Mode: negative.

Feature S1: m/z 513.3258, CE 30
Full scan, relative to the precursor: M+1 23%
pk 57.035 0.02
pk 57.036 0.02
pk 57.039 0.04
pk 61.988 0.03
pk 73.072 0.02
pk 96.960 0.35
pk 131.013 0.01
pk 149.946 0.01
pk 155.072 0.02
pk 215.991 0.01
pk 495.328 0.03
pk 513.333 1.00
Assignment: Tentative composition C28H47O8-. What was isolated is the M+2 isotope of that ion. RT 12.5 min.

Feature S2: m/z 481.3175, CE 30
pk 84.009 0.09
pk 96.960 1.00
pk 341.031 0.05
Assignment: Composition C27H45O7-; not identified further. This scan alone may not settle the call. Much of the strong signal is not assigned to this ion. The spectrum may be mixed. RT 12.5 min.

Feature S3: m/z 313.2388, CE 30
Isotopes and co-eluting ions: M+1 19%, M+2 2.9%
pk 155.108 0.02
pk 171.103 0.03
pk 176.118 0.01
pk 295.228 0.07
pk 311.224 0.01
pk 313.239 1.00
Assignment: Tentatively 8-[3-(2-hydroxyoctyl)oxiran-2-yl]octanoic acid, CCCCCCC(O)CC1OC1CCCCCCCC(=O)O or a related isomer (C18H34O4, [M-H]-). Estimated probability 0.51. RT 12.5 min.
Candidates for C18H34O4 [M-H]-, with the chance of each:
- 8-[3-(2-hydroxyoctyl)oxiran-2-yl]octanoic acid, CCCCCCC(O)CC1OC1CCCCCCCC(=O)O (11%)
- 18-hydroxy-(9,10)-epoxy-octadecanoate, O=C(O)CCCCCCCC1OC1CCCCCCCCO (4%)
- CCCCCC(O)CCC1OC1CCCCCCCC(=O)O (in silico) (4%)
- 8-hydroxy-8-(3-octyloxiran-2-yl)octanoic acid, CCCCCCCCC1OC1C(O)CCCCCCC(=O)O (3%)
- other (78%)
Annotated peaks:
- m/z 155.108 C9H15O2- (C9H18O2 lost)
- m/z 171.103 C9H15O3- (C9H18O lost)
- m/z 295.228 C18H31O3- (H2O lost)
- m/z 313.239 C18H33O4- (precursor)

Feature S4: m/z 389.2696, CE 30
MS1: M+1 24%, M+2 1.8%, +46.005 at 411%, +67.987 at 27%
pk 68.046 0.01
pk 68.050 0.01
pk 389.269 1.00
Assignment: Composition C24H37O4-; not identified further. Another ion of the same compound would help confirm this. RT 12.5 min.

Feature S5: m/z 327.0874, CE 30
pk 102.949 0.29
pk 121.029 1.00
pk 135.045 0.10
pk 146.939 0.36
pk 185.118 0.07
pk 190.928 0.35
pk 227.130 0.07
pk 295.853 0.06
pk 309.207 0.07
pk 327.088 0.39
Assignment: Composition C18H15O6-; not identified further. May be an in-source fragment. The spectrum may be mixed. RT 12.5 min.

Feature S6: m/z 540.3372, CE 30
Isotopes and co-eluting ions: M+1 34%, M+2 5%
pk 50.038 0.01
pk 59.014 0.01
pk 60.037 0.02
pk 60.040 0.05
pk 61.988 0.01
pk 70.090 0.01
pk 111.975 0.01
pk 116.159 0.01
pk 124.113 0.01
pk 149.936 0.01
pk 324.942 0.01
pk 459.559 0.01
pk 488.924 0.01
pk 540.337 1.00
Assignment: No confident formula. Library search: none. RT 12.5 min.

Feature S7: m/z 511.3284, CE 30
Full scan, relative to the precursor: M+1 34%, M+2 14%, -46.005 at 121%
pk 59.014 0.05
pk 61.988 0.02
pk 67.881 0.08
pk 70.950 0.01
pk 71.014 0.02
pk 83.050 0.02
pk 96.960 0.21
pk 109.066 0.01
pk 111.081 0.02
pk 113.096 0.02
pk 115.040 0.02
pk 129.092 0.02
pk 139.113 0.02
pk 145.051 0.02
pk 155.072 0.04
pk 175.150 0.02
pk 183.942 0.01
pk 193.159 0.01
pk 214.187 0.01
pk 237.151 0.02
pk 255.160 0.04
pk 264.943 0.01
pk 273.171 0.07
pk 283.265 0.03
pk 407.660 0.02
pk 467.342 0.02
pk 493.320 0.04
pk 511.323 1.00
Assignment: No confident formula. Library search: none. RT 12.6 min.

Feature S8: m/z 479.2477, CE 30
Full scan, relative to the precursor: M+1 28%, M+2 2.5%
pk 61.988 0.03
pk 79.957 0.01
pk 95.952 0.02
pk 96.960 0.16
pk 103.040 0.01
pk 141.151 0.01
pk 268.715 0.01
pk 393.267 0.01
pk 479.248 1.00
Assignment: Tentative composition C26H39O6S-. Estimated probability 0.78. RT 12.6 min.
Annotated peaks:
- m/z 96.960 HO4S-
- m/z 103.040 C4H7O3-
- m/z 479.248 C26H39O6S- (precursor)

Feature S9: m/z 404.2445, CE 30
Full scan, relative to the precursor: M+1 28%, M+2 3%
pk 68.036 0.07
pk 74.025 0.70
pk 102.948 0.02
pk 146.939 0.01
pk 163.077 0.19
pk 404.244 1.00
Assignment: Tentative composition C23H34NO5-. Estimated probability 0.69. RT 12.6 min.
Annotated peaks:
- m/z 74.025 C2H4NO2-
- m/z 163.077 C10H11O2-
- m/z 404.244 C23H34NO5- (precursor)

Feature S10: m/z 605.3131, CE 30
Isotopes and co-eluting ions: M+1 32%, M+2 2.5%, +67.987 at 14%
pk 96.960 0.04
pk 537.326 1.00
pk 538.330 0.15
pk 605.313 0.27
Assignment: Tentative composition C31H50NaO8S-. Another ion of the same compound would help confirm this. Estimated probability 0.63. RT 12.6 min.
Annotated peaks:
- m/z 96.960 HO4S-
- m/z 537.326 C30H49O6S- (CHNaO2 lost)
- m/z 605.313 C31H50NaO8S- (precursor)

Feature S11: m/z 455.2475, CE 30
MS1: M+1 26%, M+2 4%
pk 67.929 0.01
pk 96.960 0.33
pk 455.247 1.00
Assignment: Likely SLCA - Sulfolithocholic acid, CC(CCC(=O)O)C1CCC2C3CCC4CC(OS(=O)(=O)O)CCC4(C)C3CCC12C or a close isomer (C24H40O6S, [M-H]-). Class: Steroids and steroid derivatives. Estimated probability 0.72. RT 12.6 min.
Candidates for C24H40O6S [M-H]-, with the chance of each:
- SLCA - Sulfolithocholic acid, CC(CCC(=O)O)C1CCC2C3CCC4CC(OS(=O)(=O)O)CCC4(C)C3CCC12C (48%)
- other (52%)
Annotated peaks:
- m/z 96.960 HO4S-
- m/z 455.247 C24H39O6S- (precursor)

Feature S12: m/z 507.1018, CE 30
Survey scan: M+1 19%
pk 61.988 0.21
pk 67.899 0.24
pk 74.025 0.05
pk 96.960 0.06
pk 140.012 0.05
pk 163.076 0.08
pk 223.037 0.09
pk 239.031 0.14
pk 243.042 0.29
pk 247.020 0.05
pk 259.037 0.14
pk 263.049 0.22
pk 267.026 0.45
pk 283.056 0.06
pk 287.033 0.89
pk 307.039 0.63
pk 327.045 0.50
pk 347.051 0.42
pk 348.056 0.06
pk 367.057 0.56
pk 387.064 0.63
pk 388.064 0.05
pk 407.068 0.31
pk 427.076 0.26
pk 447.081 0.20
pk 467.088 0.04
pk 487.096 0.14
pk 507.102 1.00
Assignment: Mass differences fit HF to 487.096, C2H4O2 to 447.081. No confident formula. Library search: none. RT 12.6 min.

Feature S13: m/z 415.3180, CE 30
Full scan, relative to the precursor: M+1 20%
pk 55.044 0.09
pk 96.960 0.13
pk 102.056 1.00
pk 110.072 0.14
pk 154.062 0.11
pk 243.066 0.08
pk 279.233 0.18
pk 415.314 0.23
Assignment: Tentative composition C22H43N2O5-. Another ion of the same compound would help confirm this. Estimated probability 0.52. RT 12.6 min.
Annotated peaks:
- m/z 102.056 C4H8NO2-
- m/z 279.233 C18H31O2- (C4H12N2O3 lost)
- m/z 415.314 C22H43N2O5- (precursor)

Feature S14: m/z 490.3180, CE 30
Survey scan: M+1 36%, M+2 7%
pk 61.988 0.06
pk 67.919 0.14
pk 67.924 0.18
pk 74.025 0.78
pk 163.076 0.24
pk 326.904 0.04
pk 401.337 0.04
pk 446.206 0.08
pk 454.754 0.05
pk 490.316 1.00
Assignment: Tentative composition C28H44NO6-. Estimated probability 0.51. RT 12.6 min.
Annotated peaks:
- m/z 74.025 C2H4NO2-
- m/z 163.076 C10H11O2-
- m/z 490.316 C28H44NO6- (precursor)

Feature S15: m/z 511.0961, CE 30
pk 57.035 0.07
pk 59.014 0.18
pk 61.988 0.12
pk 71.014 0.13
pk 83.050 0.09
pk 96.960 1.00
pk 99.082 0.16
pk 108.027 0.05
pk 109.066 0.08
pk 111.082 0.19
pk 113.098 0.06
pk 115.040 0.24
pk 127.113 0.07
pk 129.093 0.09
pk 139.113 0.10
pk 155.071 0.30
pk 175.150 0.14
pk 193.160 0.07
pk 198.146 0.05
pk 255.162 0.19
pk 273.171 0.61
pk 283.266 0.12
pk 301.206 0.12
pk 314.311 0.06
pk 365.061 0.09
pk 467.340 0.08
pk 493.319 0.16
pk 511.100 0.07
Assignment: No confident formula. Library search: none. The spectrum may be mixed. RT 12.6 min.

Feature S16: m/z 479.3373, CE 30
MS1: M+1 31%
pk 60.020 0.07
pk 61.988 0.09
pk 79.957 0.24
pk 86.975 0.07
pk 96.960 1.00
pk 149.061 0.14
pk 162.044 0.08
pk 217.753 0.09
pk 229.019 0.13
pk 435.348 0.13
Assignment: Tentative composition C28H47O6-. This scan alone may not settle the call. RT 12.6 min.

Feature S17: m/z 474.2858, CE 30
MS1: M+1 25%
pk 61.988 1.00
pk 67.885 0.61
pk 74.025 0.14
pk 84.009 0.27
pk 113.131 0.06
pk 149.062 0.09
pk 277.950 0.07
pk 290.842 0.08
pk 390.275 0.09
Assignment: Tentative composition C27H40NO6-. Estimated probability 0.51. RT 12.6 min.
Annotated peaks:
- m/z 74.025 C2H4NO2-
- m/z 84.009 C3H2NO2-
- m/z 149.062 C9H9O2-

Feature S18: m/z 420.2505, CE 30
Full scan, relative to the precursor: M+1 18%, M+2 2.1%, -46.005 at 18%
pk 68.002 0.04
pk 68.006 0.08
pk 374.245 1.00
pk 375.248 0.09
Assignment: Tentative composition C22H34N3O5-. Estimated probability 0.66. RT 12.6 min.
Annotated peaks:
- m/z 374.245 C21H32N3O3- (CH2O2 lost)

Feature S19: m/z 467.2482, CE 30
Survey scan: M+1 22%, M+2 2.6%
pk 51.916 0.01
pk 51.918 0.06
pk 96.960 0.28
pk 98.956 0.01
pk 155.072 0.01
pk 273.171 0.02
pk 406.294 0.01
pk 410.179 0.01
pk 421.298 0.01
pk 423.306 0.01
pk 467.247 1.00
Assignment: C25H39O6S-; most likely C25H40O6S as [M-H]-. No structure assigned. Estimated probability 0.84. RT 12.6 min.
Candidates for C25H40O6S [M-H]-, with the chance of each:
- halisulfate 9, CC1CCC2C(=CCCC2(C)C)C1(C)CCC(CCCC1=CC(=O)OC1)COS(=O)(=O)O (43%)
- CC1CCC2C(=CCCC2(C)C)C1(C)CCC(CCCC1=CCOC1=O)COS(=O)(=O)O (6%)
- other (51%)
Annotated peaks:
- m/z 96.960 HO4S-
- m/z 273.171 C14H25O5- (C11H14OS lost)
- m/z 467.247 C25H39O6S- (precursor)

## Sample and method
Instrument: Thermo Scientific Q Exactive Plus
MassIVE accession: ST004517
